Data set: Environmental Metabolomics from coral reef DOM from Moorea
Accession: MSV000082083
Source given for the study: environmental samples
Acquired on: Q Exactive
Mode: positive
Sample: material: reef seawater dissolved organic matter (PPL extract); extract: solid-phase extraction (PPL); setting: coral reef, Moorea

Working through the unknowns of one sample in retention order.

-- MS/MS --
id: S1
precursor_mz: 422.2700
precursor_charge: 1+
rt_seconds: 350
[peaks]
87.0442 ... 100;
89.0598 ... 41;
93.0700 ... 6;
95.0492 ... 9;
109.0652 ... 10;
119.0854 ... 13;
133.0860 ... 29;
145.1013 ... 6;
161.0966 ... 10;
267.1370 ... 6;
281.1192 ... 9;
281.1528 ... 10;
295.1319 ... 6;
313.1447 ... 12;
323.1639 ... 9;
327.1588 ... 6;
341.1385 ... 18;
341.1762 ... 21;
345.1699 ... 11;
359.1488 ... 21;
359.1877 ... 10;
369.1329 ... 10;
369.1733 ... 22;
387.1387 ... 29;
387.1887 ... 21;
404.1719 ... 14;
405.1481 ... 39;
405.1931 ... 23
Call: Small ions: 145.1013 C11H13+, 133.0860 C6H13O3+, 119.0854 C9H11+, 109.0652 C7H9O+, 95.0492 C6H7O+, 93.0700 C7H9+, 89.0598 C4H9O2+, 87.0442 C4H7O2+. Possible markers: 133.0860 (polyethylene glycol unit), 89.0598 (polyethylene glycol unit). No formula scored well. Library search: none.

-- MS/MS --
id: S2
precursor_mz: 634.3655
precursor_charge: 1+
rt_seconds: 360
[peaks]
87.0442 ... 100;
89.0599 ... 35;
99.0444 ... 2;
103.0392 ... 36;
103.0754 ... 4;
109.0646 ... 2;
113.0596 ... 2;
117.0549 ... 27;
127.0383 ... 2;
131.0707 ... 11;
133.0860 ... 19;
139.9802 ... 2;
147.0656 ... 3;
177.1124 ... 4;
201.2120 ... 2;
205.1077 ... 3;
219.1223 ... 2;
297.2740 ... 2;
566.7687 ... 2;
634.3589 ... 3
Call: C27H56NO15+; most likely C27H52O15 as [M+NH4]+. No structure assigned. This scan alone may not settle the call. Confidence 0.74.
Chance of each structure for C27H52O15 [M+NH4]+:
COC(=O)CCOCCOCCOCCOCCOCCOCCOCCOCCOCCOCCOCCC(=O)O, p=0.17
COC(=O)CCOCCOCCOCCOCCOCCOCCOCCOCCOCCOCCOCC(=O)OC, p=0.14
CC(=O)OCCOCCOCCOCCOCCOCCOCCOCCOCCOCCOCCOCCC(=O)O, p=0.05
other, p=0.64
Peak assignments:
634.3589: precursor
177.1124: C8H17O4+
133.0860: C6H13O3+
131.0707: C6H11O3+
117.0549: C5H9O3+
103.0392: C4H7O3+
89.0599: C4H9O2+
87.0442: C4H7O2+

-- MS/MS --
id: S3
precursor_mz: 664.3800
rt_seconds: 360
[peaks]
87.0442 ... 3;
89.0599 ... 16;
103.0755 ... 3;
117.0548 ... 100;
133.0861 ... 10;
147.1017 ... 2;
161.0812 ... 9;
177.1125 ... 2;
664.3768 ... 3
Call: Small ions: 161.0812 C7H13O4+, 133.0861 C6H13O3+, 117.0548 C5H9O3+, 89.0599 C4H9O2+. Possible markers: 89.0599 (polyethylene glycol unit). No formula scored well. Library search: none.
